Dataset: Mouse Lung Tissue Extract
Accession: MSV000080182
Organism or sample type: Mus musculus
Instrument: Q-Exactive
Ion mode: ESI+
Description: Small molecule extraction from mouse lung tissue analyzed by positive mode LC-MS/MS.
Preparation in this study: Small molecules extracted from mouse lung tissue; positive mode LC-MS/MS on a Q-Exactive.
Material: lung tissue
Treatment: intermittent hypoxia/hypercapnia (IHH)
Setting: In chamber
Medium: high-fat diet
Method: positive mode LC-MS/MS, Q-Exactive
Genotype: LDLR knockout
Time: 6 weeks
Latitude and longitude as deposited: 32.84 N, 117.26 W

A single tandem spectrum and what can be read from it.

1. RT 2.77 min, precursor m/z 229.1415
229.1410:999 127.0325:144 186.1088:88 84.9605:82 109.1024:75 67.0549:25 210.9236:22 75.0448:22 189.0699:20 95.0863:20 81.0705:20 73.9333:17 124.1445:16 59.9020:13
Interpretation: The ion is C10H22NaO4+. This ion alone may not settle the call.
